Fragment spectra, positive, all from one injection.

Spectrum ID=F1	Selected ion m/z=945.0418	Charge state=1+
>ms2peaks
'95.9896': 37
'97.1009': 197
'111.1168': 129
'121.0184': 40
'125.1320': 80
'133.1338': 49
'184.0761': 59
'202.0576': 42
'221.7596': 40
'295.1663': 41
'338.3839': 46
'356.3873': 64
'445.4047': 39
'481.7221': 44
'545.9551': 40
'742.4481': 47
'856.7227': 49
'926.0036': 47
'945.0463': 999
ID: Small ions: 133.1338 C6H17N2O+, 125.1320 C9H17+, 111.1168 C8H15+, 97.1009 C7H13+. No confident formula. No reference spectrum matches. RT 75.6 min.

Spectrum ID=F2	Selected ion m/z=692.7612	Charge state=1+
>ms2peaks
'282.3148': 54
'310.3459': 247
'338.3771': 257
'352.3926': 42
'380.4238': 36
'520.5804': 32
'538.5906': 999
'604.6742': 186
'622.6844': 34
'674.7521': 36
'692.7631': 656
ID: Likely inorganic or metal-containing ion. This scan alone may not settle the call. RT 76.2 min.

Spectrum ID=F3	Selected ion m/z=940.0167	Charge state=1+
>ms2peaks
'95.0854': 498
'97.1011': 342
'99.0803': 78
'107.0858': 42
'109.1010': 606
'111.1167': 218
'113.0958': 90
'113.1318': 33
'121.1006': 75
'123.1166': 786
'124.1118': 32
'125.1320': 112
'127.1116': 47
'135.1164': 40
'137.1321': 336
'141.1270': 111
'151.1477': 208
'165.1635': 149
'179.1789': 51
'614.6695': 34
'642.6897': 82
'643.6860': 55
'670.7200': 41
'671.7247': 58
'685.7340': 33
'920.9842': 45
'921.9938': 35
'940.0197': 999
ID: Small ions: 165.1635 C12H21+, 151.1477 C11H19+, 137.1321 C10H17+, 135.1164 C10H15+, 127.1116 C8H15O+, 125.1320 C9H17+, 123.1166 C9H15+, 121.1006 C9H13+, 113.0958 C7H13O+, 111.1167 C8H15+, 109.1010 C8H13+, 107.0858 C8H11+, 99.0803 C6H11O+, 97.1011 C7H13+, 95.0854 C7H11+. No confident formula. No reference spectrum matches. RT 75.4 min.

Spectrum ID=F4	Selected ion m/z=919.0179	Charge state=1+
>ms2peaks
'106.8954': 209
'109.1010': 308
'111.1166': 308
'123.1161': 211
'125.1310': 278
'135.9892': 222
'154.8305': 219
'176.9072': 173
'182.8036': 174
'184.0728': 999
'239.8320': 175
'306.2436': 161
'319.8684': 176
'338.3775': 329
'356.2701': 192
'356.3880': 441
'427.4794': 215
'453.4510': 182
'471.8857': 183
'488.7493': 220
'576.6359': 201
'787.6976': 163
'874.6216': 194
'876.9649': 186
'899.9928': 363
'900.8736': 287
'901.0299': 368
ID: Small ions: 123.1161 C9H15+, 111.1166 C8H15+, 109.1010 C8H13+. No confident formula. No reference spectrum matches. RT 75.2 min.

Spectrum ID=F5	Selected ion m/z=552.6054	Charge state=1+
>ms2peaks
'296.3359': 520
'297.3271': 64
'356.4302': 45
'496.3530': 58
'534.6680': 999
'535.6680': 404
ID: Likely inorganic or metal-containing ion. RT 75.8 min.

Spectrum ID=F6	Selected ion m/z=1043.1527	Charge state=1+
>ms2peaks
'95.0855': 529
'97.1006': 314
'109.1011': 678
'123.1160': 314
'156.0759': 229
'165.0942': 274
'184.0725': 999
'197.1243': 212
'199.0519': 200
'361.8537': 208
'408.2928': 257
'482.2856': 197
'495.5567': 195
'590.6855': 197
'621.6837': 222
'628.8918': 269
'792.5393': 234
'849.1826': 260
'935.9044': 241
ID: Small ions: 156.0759 C6H10N3O2+, 123.1160 C9H15+, 109.1011 C8H13+, 97.1006 C7H13+, 95.0855 C7H11+. No confident formula. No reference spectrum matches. RT 76.2 min.

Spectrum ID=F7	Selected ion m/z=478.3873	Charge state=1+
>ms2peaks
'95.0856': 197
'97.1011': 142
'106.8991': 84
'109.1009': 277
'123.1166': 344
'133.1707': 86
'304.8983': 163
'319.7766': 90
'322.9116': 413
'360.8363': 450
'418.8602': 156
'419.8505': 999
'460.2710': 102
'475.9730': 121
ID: Ion formula probably C29H52NO4+. This ion alone may not settle the call. RT 76.1 min.

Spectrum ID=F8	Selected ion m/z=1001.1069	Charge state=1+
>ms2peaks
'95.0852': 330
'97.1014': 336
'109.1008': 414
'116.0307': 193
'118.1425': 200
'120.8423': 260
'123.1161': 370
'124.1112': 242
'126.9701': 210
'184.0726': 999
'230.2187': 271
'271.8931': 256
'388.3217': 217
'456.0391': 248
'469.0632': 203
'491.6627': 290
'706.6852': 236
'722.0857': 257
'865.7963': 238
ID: Small ions: 124.1112 C8H14N+, 123.1161 C9H15+, 109.1008 C8H13+, 97.1014 C7H13+, 95.0852 C7H11+. No confident formula. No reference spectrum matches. RT 75.5 min.

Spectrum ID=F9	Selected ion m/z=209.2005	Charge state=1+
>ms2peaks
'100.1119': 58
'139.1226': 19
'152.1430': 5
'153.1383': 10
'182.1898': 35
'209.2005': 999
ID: Likely formula C13H24N2 ([M+H]+, ion C13H25N2+). RT 75.9 min.
Assigned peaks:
  100.1119 C6H14N+
  139.1226 C8H15N2+
  152.1430 C10H18N+
  153.1383 C9H17N2+
  182.1898 C12H24N+
  209.2005 C13H25N2+ precursor

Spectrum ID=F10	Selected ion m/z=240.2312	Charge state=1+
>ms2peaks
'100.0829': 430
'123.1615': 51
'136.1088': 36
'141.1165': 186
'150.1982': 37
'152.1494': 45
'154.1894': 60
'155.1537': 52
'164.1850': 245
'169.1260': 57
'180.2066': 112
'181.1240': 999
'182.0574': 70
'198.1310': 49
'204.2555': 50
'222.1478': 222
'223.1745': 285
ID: Ion formula probably C15H30NO+. Much of the strong signal is not assigned to this ion. RT 76.0 min.

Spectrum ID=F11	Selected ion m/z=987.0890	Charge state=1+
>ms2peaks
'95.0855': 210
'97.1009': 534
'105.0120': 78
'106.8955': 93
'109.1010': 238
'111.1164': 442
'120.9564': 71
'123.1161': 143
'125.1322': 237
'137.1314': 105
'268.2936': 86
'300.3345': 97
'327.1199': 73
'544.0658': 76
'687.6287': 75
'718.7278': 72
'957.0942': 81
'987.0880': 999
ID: Small ions: 137.1314 C10H17+, 125.1322 C9H17+, 123.1161 C9H15+, 111.1164 C8H15+, 109.1010 C8H13+, 97.1009 C7H13+, 95.0855 C7H11+. No confident formula. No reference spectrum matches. RT 75.2 min.

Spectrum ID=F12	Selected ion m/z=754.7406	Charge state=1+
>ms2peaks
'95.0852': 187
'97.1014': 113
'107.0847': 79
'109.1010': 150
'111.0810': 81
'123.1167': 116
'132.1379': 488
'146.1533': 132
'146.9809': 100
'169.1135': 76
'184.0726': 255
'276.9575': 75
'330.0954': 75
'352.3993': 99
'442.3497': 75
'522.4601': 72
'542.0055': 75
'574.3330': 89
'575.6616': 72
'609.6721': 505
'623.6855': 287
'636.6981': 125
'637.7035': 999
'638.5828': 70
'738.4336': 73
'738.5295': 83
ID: Small ions: 146.1533 C8H20NO+, 132.1379 C7H18NO+, 123.1167 C9H15+, 111.0810 C7H11O+, 109.1010 C8H13+, 107.0847 C8H11+, 97.1014 C7H13+, 95.0852 C7H11+. No confident formula. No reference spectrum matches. RT 76.1 min.

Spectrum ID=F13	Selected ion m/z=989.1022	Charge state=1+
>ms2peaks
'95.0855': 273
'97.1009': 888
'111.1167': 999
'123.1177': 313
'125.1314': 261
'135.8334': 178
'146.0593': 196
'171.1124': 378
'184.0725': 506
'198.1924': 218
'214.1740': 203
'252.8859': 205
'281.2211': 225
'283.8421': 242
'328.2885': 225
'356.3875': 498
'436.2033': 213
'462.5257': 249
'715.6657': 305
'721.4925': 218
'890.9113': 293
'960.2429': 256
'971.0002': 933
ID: Small ions: 171.1124 C8H15N2O2+, 125.1314 C9H17+, 111.1167 C8H15+, 97.1009 C7H13+, 95.0855 C7H11+. No confident formula. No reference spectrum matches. RT 75.3 min.

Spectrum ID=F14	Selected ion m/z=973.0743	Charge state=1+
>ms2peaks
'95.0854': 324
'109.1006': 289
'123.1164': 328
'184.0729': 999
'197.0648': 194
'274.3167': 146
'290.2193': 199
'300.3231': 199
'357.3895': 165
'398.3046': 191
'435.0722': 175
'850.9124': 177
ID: Small ions: 123.1164 C9H15+, 109.1006 C8H13+, 95.0854 C7H11+. No confident formula. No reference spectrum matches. RT 75.9 min.

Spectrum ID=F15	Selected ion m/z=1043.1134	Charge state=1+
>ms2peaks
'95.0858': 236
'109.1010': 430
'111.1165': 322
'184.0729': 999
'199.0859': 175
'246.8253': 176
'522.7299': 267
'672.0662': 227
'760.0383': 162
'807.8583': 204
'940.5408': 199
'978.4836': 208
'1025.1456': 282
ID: Small ions: 111.1165 C8H15+, 109.1010 C8H13+, 95.0858 C7H11+. No confident formula. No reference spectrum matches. RT 75.1 min.

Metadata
Source: Homo sapiens
Acquired on: LTQ Orbitrap Velos
Study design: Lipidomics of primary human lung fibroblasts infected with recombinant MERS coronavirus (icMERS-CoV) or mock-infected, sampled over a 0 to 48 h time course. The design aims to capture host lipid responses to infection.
Material: primary lung fibroblasts
Method: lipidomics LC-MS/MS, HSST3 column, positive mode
Treatment: mock infection (control)
Time: 24 h
Data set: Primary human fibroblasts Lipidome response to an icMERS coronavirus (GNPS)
